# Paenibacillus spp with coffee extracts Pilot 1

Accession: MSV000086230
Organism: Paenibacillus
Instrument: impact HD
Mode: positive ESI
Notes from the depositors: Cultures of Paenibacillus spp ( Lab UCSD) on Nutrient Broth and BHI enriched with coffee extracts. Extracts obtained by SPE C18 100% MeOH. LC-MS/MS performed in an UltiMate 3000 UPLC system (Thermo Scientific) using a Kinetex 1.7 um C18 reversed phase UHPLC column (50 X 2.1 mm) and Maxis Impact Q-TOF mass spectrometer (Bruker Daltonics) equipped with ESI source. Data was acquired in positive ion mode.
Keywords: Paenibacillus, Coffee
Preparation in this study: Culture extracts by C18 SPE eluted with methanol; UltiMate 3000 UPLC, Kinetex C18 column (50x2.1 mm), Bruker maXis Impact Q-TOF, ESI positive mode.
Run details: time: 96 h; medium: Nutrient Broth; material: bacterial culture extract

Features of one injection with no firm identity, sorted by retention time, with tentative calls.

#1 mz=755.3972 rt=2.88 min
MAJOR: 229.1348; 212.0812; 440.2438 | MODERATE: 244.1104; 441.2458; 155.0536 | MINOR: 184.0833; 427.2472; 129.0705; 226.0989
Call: Not annotated.

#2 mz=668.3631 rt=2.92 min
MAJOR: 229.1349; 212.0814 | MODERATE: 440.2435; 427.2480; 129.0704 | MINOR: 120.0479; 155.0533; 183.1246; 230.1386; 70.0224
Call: No confident match or formula.

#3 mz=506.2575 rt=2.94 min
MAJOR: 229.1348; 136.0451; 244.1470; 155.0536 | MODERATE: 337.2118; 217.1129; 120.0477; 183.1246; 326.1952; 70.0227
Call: Unknown.

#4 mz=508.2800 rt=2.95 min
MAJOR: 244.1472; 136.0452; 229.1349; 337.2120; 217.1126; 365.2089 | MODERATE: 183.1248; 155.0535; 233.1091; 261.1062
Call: No annotation.

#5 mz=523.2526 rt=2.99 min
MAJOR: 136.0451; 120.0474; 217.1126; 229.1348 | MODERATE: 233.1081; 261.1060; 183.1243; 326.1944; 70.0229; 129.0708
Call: No annotation.

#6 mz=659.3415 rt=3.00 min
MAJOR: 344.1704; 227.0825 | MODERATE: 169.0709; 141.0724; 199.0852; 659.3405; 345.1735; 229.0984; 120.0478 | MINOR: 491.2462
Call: Ion formula probably C32H47N6O9+. This spectrum alone may not be enough to confirm it. (p = 0.67).
Possible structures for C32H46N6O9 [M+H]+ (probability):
CC(N)C(=O)N1CCCC1C(=O)NC(Cc1ccccc1)C(=O)N1CCCC1C(=O)NC(CCC(=O)O)C(=O)NC(C(=O)O)C(C)C (in silico) 0.15
something else 0.85

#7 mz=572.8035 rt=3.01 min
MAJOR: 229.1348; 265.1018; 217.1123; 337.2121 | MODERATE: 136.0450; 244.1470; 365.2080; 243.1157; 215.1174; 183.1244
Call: No confident match or formula.

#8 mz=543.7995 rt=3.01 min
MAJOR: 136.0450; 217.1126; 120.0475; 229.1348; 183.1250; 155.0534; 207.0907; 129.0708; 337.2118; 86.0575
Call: No annotation.

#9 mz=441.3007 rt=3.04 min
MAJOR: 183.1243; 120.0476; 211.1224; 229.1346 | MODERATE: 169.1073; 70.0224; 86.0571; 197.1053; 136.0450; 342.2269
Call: No annotation.

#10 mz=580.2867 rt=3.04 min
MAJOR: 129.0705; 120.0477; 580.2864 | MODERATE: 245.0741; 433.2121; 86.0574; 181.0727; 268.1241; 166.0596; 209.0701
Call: Unassigned.

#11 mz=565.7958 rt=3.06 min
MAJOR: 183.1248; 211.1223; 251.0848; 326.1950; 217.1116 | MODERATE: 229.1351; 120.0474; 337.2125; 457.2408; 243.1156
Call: No confident match or formula.

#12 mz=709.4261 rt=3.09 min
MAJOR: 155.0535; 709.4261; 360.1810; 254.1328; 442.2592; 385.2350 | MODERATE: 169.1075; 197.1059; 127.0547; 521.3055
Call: Fragments with one fitting formula: 127.0547 C10H7+.

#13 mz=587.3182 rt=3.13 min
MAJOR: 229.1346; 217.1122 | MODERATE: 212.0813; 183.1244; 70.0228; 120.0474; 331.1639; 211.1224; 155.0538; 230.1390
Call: Unknown.

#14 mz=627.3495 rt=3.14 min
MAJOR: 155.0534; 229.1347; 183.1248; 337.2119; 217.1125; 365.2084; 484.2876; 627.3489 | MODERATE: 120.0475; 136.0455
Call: No annotation.

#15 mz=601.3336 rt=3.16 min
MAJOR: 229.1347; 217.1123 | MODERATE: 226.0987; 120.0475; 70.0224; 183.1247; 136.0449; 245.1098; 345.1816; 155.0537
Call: No confident match or formula.

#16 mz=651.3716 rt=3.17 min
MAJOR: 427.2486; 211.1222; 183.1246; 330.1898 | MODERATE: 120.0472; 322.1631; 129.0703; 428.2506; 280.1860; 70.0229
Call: No confident match or formula.

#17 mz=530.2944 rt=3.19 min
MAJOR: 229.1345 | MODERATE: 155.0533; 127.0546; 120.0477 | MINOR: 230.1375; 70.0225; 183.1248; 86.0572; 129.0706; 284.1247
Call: Fragments with one fitting formula: 127.0546 C10H7+.

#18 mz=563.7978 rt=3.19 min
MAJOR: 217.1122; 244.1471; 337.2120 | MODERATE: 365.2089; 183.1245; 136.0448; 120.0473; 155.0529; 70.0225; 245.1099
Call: Unassigned.

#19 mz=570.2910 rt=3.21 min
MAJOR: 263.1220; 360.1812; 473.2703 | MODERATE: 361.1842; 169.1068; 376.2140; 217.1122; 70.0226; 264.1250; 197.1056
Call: No confident match or formula.

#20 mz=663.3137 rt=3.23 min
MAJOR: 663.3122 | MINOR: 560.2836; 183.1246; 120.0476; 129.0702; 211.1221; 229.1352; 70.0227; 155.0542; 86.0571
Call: No confident match or formula.

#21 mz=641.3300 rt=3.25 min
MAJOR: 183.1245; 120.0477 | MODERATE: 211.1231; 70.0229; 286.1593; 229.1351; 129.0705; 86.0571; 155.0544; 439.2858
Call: Unassigned.

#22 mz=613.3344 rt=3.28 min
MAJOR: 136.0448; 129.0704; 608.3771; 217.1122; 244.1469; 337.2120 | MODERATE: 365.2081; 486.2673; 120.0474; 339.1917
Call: No annotation.

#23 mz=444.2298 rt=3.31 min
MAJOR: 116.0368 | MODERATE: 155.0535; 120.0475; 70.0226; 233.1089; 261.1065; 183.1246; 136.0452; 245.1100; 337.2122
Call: Not annotated.

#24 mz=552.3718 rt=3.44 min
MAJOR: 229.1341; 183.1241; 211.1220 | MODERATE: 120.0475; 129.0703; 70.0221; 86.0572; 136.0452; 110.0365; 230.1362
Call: No confident match or formula.

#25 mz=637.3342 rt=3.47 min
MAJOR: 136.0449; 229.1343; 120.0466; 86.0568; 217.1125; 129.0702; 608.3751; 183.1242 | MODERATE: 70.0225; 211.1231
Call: No annotation.

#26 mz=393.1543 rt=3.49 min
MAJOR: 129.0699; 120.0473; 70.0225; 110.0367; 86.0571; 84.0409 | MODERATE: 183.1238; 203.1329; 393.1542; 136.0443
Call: No annotation.

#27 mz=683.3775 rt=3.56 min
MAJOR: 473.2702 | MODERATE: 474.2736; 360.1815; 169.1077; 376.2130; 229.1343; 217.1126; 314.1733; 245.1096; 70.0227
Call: Fragments with one fitting formula: 169.1077 C7H13N4O+.

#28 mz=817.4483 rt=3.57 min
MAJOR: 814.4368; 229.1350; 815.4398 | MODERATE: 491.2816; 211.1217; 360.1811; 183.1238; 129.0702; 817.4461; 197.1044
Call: Unknown.

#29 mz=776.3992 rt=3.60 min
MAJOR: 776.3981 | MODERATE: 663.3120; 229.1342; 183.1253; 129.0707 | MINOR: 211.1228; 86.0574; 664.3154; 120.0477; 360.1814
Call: No confident match or formula.

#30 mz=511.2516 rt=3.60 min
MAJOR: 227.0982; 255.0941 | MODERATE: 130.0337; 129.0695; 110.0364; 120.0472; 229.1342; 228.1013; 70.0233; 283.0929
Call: No annotation.

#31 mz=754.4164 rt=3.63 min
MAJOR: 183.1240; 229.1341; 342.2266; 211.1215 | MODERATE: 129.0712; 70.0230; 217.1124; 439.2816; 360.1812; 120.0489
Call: No annotation.

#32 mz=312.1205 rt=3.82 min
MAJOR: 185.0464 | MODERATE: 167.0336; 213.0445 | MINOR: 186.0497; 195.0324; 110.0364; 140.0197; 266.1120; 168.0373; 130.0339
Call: Candidate ion formulas, none certain: C13H18N3O6+ (60% of fragment height).

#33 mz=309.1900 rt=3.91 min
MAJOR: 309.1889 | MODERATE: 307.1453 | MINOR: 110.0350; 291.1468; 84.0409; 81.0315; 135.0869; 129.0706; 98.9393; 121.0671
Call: No annotation.

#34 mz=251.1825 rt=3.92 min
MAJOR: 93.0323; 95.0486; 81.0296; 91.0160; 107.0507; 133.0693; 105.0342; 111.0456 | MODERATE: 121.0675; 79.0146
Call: Not annotated.
